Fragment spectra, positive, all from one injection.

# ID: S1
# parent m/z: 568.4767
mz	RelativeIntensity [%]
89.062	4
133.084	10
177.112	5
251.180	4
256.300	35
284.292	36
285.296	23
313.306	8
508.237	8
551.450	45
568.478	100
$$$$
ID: Tentative composition C30H66NO8+. This spectrum alone may not be enough to confirm it. Observed at 3.5 min.

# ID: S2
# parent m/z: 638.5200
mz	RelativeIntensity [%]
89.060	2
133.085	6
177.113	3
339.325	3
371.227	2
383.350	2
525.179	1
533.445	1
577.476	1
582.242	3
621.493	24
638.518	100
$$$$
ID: Mass differences fit NH3 to 621.493. Formula candidates: C34H72NO9+ (71% of fragment height). The first would be C34H68O9 as [M+NH4]+. Under C34H72NO9+: fragments: 621.493 C34H69O9+, 371.227 C16H35O9+, 339.325 C22H43O2+. Observed at 3.5 min.

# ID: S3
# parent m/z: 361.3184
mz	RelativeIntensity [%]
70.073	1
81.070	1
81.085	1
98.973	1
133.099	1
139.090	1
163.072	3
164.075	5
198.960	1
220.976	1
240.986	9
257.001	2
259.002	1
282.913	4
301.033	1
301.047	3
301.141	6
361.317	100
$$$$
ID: Small ions: 81.070 C6H9+. Observed at 3.6 min.

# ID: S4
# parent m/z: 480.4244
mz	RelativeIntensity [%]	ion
88.113	15
89.062	7
89.115	5
133.084	7
167.993	6
239.148	9	C10H23O6+
439.313	4
463.398	100	C26H55O6+ loss of NH3
480.424	73	precursor
$$$$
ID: [M+NH4]+ of C26H54O6; a weak lead is 2-[2-[2-[2-(2-hexadecoxyethoxy)ethoxy]ethoxy]ethoxy]ethanol, CCCCCCCCCCCCCCCCOCCOCCOCCOCCOCCO or something close to it. Observed at 3.6 min.
Candidates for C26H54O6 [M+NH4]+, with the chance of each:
- 2-[2-[2-[2-(2-hexadecoxyethoxy)ethoxy]ethoxy]ethoxy]ethanol, CCCCCCCCCCCCCCCCOCCOCCOCCOCCOCCO (61%)
- something else (39%)

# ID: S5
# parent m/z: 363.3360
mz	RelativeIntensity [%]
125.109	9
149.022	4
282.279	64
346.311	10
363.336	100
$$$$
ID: Mass differences fit NH3 to 346.311. Formula candidates: C23H43N2O+ (40% of fragment height). The first would be C23H42N2O as [M+H]+. Under C23H43N2O+: assigned ions: 346.311 C23H40NO+, 282.279 C18H36NO+. Observed at 3.7 min.

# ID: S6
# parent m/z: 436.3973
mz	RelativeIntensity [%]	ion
89.061	6
133.085	6
149.023	27
167.034	6
195.122	9	C8H19O5+
279.157	8
375.260	7
376.258	28
391.284	24
419.373	100	C24H51O5+ loss of NH3
436.398	21	precursor
$$$$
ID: Ion C24H54NO5+, likely [M+NH4]+ of C24H50O5; structure open. Observed at 3.7 min.
Candidates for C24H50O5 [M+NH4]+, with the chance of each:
- 2-[2-[2-(2-hexadecoxyethoxy)ethoxy]ethoxy]ethanol, CCCCCCCCCCCCCCCCOCCOCCOCCOCCO (38%)
- something else (62%)

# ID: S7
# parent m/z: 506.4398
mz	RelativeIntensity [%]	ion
89.060	7
133.085	10
239.148	12	C10H23O6+
489.413	100	C28H57O6+ loss of NH3
506.439	77	precursor
$$$$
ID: Ion C28H60NO6+, likely [M+NH4]+ of C28H56O6; structure open. Class: Organooxygen compounds. Observed at 3.7 min.
Candidates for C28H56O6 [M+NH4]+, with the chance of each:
- CCCCCCCCC=CCCCCCCCCOCCOCCOCCOCCOCCO (51%)
- CCCCCCCCCCCCCCCCC1COCCOCCOCCOCCOCCO1 (in silico) (3%)
- something else (46%)

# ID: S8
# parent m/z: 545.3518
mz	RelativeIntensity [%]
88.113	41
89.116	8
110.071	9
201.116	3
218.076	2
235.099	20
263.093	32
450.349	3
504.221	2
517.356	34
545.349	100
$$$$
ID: Mass differences fit CO to 517.356. Small ions: 88.113 C5H14N+. Observed at 3.7 min.

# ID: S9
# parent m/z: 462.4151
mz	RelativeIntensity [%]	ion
89.061	6
133.086	7
195.122	14	C8H19O5+
445.388	100	C26H53O5+ loss of NH3
462.415	35	precursor
$$$$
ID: [M+NH4]+ of C26H52O5; a weak lead is 2-[2-[2-(2-octadec-9-enoxyethoxy)ethoxy]ethoxy]ethanol, CCCCCCCCC=CCCCCCCCCOCCOCCOCCOCCO or something close to it. Observed at 3.8 min.
Candidates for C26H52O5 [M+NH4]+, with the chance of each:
- 2-[2-[2-(2-octadec-9-enoxyethoxy)ethoxy]ethoxy]ethanol, CCCCCCCCC=CCCCCCCCCOCCOCCOCCOCCO (66%)
- something else (34%)

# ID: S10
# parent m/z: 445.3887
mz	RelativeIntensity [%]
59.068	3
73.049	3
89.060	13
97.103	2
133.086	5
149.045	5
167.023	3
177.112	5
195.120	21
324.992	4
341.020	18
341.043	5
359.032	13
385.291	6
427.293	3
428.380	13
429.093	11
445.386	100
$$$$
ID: Ion formula C26H53O5+; adduct and structure open. This ion alone may not settle the call. Observed at 3.9 min.

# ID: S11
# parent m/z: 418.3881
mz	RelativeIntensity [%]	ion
89.060	14
133.085	11
151.096	38	C6H15O4+
401.361	100	C24H49O4+ loss of NH3
418.387	50	precursor
$$$$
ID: [M+NH4]+ of C24H48O4; a weak lead is 2-[2-[2-[(Z)-octadec-9-enoxy]ethoxy]ethoxy]ethanol, CCCCCCCCC=CCCCCCCCCOCCOCCOCCO or something close to it. Observed at 3.9 min.
Candidates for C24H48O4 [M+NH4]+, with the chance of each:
- 2-[2-[2-[(Z)-octadec-9-enoxy]ethoxy]ethoxy]ethanol, CCCCCCCCC=CCCCCCCCCOCCOCCOCCO (63%)
- something else (37%)

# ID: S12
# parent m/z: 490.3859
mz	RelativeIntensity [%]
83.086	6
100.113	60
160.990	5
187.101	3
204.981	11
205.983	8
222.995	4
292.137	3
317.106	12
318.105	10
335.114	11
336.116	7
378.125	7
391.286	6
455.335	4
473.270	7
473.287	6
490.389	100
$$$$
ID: Small ions: 100.113 C6H14N+, 83.086 C6H11+. Observed at 4.0 min.

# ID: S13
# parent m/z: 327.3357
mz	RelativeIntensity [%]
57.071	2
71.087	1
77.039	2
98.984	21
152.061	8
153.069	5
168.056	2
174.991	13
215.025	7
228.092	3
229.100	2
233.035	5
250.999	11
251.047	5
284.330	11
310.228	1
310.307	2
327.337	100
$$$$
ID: Mass differences fit NH3 to 310.307, HNCO to 284.330. Small ions: 77.039 C6H5+, 57.071 C4H9+. Observed at 4.3 min.

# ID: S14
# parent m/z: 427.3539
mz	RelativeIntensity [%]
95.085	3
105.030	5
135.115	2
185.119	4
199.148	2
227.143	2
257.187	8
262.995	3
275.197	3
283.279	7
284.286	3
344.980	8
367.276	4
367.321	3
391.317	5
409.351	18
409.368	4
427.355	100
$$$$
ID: Ion formula C29H47O2+; adduct and structure open. A better scan would help confirm this. Observed at 4.3 min.

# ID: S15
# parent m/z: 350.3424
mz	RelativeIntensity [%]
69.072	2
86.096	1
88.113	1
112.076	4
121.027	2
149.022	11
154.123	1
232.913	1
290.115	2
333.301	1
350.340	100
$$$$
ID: Small ions: 88.113 C5H14N+, 86.096 C5H12N+. Observed at 4.4 min.

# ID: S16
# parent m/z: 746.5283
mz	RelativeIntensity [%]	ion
184.072	26	C5H15NO4P+
563.453	1
728.521	21	C40H75NO8P+ loss of H2O
746.529	100	precursor
$$$$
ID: Tentatively the lipid PC 32:2;O (C40H76NO9P, [M+H]+). Observed at 4.4 min.

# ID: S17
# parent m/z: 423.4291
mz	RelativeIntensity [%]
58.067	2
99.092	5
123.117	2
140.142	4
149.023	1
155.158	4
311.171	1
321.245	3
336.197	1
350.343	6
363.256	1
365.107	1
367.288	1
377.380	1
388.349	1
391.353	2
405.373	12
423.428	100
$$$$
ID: Small ions: 123.117 C9H15+, 99.092 C5H11N2+. Observed at 4.5 min.

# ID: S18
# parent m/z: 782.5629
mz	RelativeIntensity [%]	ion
146.982	2	C2H5NaO4P+
184.073	9
284.332	2	C19H42N+
339.290	1	C21H39O3+
577.516	1
577.540	1
593.515	1
597.488	7
599.469	3
599.499	5
623.504	4
641.510	8
721.471	1
722.263	1
723.416	1
723.489	12	C39H73NaO8P+ loss of C3H9N
764.522	3
782.565	100	precursor
$$$$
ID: Ion C42H82NNaO8P+, likely [M+Na]+ of C42H82NO8P; structure open. Class: Glycerophospholipids. Observed at 4.7 min.

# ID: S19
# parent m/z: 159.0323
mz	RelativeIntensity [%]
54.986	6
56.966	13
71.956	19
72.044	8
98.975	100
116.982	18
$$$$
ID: Reads as inorganic or metal-containing ion. Observed at 5.0 min.

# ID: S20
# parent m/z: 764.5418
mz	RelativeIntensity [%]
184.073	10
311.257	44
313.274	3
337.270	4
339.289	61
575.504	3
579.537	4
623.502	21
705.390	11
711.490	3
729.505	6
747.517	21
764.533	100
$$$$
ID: Mass differences fit NH3 to 747.517. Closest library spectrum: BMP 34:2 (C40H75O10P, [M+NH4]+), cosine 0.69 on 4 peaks; too weak to name it. Observed at 5.1 min.

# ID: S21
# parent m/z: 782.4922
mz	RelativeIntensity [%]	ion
146.982	7	C2H5NaO4P+
184.073	20
207.998	5	C3H8NNaO6P+
514.459	11
540.531	8
541.423	5
597.490	10
599.497	21
599.521	11
623.508	10
638.451	39
641.511	27
665.415	7
697.527	100
721.501	4
723.491	30	C39H73NaO8P+ loss of CHNO2
724.484	29
764.524	16
$$$$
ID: Ion formula C40H74NNaO10P+; adduct and structure open. This ion alone may not settle the call. Observed at 5.2 min.

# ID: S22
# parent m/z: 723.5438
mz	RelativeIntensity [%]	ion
540.473	19
664.465	29	C36H68NNaO6P+ loss of C3H9N
723.539	100	precursor
$$$$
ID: Tentatively the lipid SM 34:2;O2 (C39H77N2O6P, [M+Na]+). Observed at 5.2 min.

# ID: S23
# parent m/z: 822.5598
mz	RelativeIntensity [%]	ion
184.072	1
368.157	1
586.325	2
623.504	1
637.517	1
639.494	14
735.425	2
763.486	14	C41H73NaO9P+ loss of C3H9N
804.552	1	C44H80NNaO8P+ loss of H2O
822.560	100	precursor
$$$$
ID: Ion C44H82NNaO9P+, likely [M+Na]+ of C44H82NO9P; structure open. Observed at 5.3 min.

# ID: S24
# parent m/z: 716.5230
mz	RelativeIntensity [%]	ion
162.956	3
184.073	32	C5H15NO4P+
657.388	14
716.522	100	precursor
$$$$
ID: Tentative composition C39H75NO8P+. Observed at 5.3 min.

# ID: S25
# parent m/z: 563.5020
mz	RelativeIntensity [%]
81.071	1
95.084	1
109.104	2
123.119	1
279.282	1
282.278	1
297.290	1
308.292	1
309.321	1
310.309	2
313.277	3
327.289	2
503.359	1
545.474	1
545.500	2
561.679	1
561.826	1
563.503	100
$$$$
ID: No confident match or formula. Observed at 5.6 min.

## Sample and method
Sample origin: Homo sapiens
Strain: Huh7 Lok cell line
Time: 24 h
Treatment: oleic acid
Medium: delipidated serum DMEM
Material: cells
Method: QTOF positive mode
Dose: 200 uM
Genotype: empty vector
Data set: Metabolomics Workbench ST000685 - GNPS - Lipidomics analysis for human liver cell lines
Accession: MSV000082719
